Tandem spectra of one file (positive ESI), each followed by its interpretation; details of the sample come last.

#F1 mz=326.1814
86.0963[8%] = C5H12N+
110.0712[100%] = C5H8N3+
138.0661[13%] = C6H8N3O+
178.1335[7%] = C10H16N3+
189.1237[6%] = C8H17N2O3+
223.1548[54%] = C11H19N4O+
251.1497[65%] = C12H19N4O2+
326.1813[41%] = C14H24N5O4+ (precursor)
What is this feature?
Tentatively CC(C)CC(NC(=O)C(N)Cc1cnc[nH]1)C(=O)NCC(=O)O or a related isomer (C14H23N5O4, [M+H]+). Eluted at 6.6 min.
Possible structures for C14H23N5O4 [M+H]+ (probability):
CC(C)CC(NC(=O)C(N)Cc1cnc[nH]1)C(=O)NCC(=O)O, p=0.18
CCC(C)C(NC(=O)C(N)Cc1cnc[nH]1)C(=O)NCC(=O)O, p=0.05
not listed, p=0.77

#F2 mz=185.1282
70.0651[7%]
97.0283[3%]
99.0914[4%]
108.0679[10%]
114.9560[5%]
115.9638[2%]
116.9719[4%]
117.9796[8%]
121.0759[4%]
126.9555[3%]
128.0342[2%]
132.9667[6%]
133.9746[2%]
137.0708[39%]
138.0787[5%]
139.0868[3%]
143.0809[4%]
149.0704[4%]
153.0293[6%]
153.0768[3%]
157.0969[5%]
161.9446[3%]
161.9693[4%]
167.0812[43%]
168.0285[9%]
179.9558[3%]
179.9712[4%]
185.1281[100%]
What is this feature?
Tentative composition C9H17N2O2+. Eluted at 6.6 min.

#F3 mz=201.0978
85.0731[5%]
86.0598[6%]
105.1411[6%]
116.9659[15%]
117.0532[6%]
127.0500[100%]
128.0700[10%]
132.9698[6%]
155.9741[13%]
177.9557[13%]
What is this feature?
By mass alone: 127.0500 C5H7N2O2+, 86.0598 C4H8NO+. No confident formula. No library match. Eluted at 5.3 min.

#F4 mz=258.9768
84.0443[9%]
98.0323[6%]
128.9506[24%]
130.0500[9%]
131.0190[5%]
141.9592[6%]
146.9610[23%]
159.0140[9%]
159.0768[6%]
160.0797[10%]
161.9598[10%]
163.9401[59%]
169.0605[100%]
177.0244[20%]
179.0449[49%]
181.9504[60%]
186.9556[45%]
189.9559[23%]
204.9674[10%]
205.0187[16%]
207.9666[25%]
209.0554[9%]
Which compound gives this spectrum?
Reads as inorganic or metal-containing ion. Eluted at 6.6 min.

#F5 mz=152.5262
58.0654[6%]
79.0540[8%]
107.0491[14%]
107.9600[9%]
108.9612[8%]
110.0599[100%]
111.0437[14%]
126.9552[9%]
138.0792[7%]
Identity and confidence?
No confident formula. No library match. Eluted at 5.9 min.

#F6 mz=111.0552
55.0545[8%] = C4H7+
56.0498[9%] = C3H6N+
56.9649[8%]
65.0387[4%]
68.0496[2%] = C4H6N+
69.0335[2%] = C4H5O+
69.0445[2%] = C3H5N2+
69.0701[3%]
81.0446[10%] = C4H5N2+
82.0526[15%]
83.0492[9%]
83.0602[22%] = C4H7N2+
84.0442[3%] = C4H6NO+
87.9934[3%]
101.0263[2%]
101.1338[2%]
106.0044[3%]
111.0552[100%] = C5H7N2O+ (precursor)
What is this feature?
Tentatively Imidazole-4-acetaldehyde, O=CCc1c[nH]cn1 (C5H6N2O, [M+H]+). Eluted at 5.8 min.
Possible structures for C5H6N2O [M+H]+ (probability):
Imidazole-4-acetaldehyde, O=CCc1c[nH]cn1, p=0.69
1,2-dihydropyrazine-2-carbaldehyde, O=CC1C=NC=CN1, p=0.04
not listed, p=0.27

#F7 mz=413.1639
85.0284[18%] = C4H5O2+
97.0283[49%] = C5H5O2+
99.0440[15%] = C5H7O2+
103.0385[11%] = C4H7O3+
121.0106[7%]
129.0544[100%] = C6H9O3+
134.9546[7%]
145.0500[6%] = C6H9O4+
171.0651[8%] = C8H11O4+
192.2323[6%]
231.1527[6%]
319.0346[8%]
392.4064[7%]
What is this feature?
Tentative composition C16H29O12+. Eluted at 6.5 min.

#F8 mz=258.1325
86.0962[14%] = C5H12N+
97.0282[10%] = C5H5O2+
104.1069[7%] = C5H14NO+
128.0704[100%] = C6H10NO2+
143.0574[11%]
210.1127[9%] = C11H16NO3+
212.1274[23%] = C11H18NO3+
258.1331[66%] = C12H20NO5+ (precursor)
What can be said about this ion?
Tentative composition C12H20NO5+. Eluted at 6.6 min.

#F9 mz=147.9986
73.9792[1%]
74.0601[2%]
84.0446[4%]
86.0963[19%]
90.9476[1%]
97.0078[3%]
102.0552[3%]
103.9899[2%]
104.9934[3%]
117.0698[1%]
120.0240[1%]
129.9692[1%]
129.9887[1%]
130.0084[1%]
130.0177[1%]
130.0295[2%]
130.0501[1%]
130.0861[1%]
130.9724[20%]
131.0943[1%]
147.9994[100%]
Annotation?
Tentative composition C4H4ClN2O2+. What was isolated is the M+1 isotope of that ion. Eluted at 5.6 min.

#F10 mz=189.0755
69.0334[15%] = C4H5O+
73.0282[13%] = C3H5O2+
85.0282[10%] = C4H5O2+
92.0793[9%]
97.0283[100%] = C5H5O2+
99.0439[13%] = C5H7O2+
114.9685[5%]
117.0545[7%] = C5H9O3+
127.0387[6%] = C6H7O3+
129.0538[6%] = C6H9O3+
142.9821[5%]
145.0493[5%] = C6H9O4+
145.0754[5%]
155.1248[4%]
Best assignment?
C8H13O5+; most likely C8H12O5 as [M+H]+. No structure assigned. Eluted at 6.5 min.
Possible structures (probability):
methyl 1-hydroxy-2-methoxy-4-oxocyclopentane-1-carboxylate, COC(=O)C1(O)CC(=O)CC1OC as [M+H]+, p=0.13
2-(2-hydroxyethoxy)-6-(hydroxymethyl)oxane-3,4,5-triol, OCCOC1OC(CO)C(O)C(O)C1O as [M+H-2H2O]+, p=0.07
not listed, p=0.80

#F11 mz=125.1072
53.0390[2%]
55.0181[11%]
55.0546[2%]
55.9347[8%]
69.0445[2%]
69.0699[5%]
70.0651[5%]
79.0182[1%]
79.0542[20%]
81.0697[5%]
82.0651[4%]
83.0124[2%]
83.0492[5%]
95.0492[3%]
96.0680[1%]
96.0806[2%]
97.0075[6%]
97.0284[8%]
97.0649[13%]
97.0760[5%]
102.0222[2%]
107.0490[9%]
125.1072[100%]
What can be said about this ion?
Composition C7H13N2+; not identified further. Eluted at 6.5 min.

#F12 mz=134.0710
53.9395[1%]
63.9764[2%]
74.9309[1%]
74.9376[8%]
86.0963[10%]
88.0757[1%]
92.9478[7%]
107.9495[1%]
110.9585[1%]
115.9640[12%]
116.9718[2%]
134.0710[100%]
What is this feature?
No confident formula. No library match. Eluted at 6.5 min.

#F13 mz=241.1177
58.0655[8%] = C3H8N+
67.0543[12%] = C5H7+
84.0443[14%] = C4H6NO+
95.0490[57%] = C6H7O+
101.0709[8%] = C4H9N2O+
112.0756[10%] = C6H10NO+
130.0499[21%] = C5H8NO3+
147.0762[10%] = C5H11N2O3+
156.9975[8%]
199.0437[11%]
224.0915[100%] = C11H14NO4+
241.1182[83%] = C11H17N2O4+ (precursor)
What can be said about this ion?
Tentatively CC=CC=CC(=O)NC(CCC(N)=O)C(=O)O or a related isomer (C11H16N2O4, [M+H]+). Likely class: Carboxylic acids and derivatives. Eluted at 5.7 min.
Possible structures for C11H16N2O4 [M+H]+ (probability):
CC=CC=CC(=O)NC(CCC(N)=O)C(=O)O, p=0.28
NC(=O)CCC(NC(=O)C1CC=CC1)C(=O)O, p=0.04
not listed, p=0.68

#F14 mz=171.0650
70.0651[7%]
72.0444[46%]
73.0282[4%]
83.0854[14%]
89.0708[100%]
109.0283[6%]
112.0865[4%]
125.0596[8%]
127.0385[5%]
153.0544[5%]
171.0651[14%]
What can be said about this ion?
C8H11O4+; most likely C8H10O4 as [M+H]+. No structure assigned. Eluted at 6.5 min.

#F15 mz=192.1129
108.0555[93%] = C5H6N3+
136.0503[4%] = C6H6N3O+
164.0455[19%]
192.1143[100%] = C10H14N3O+ (precursor)
What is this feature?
C10H14N3O+; most likely C10H13N3O as [M+H]+. No structure assigned. Eluted at 6.6 min.
Possible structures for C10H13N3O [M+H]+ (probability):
CC1(C)CC(=O)c2c(N)ncnc2C1, p=0.12
not listed, p=0.88

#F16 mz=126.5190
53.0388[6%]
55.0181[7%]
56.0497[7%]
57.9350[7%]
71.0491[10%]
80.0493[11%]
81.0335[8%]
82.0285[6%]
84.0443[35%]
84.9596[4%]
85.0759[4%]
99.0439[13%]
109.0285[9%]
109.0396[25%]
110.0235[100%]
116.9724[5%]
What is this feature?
No confident formula. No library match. Eluted at 6.2 min.

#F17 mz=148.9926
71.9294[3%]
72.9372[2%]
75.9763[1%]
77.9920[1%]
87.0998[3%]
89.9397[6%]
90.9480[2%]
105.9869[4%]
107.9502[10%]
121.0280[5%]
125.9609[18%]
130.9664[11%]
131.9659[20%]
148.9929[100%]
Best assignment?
Reads as inorganic or metal-containing ion. Eluted at 5.7 min.

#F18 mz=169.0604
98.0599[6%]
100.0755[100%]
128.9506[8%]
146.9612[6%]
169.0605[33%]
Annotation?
Composition C7H9N2O3+; not identified further. A better scan would help confirm this. Much of the strong signal is not assigned to this ion. Eluted at 6.6 min.

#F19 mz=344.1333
68.9142[6%]
74.0586[6%]
127.0502[7%]
131.9096[6%]
136.0758[10%] = C8H10NO+
148.0751[9%] = C9H10NO+
165.0539[15%] = C9H9O3+
182.0817[37%] = C9H12NO3+
190.1766[7%]
194.0817[11%] = C10H12NO3+
239.7454[6%]
280.1158[29%]
308.1121[67%] = C15H18NO6+
326.1223[100%] = C15H20NO7+
What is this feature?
Likely N-Fructosyl tyrosine, O=C(O)C(Cc1ccc(O)cc1)NCC1(O)OC(CO)C(O)C1O or a close isomer (C15H21NO8, [M+H]+). Eluted at 5.4 min.
Possible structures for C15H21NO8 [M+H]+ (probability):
N-(1-deoxy-fructopyranos-1-yl)-tyrosine betaine, O=C(O)C(Cc1ccc(O)cc1)NCC1(O)OCC(O)C(O)C1O, p=0.15
N-Fructosyl tyrosine, O=C(O)C(Cc1ccc(O)cc1)NCC1(O)OC(CO)C(O)C1O, p=0.11
O=C(O)C(Cc1ccc(O)cc1)NCC(=O)C(O)C(O)C(O)CO, p=0.03
not listed, p=0.71

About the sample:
Organism or sample type: Homo sapiens
Material: cord serum
Method: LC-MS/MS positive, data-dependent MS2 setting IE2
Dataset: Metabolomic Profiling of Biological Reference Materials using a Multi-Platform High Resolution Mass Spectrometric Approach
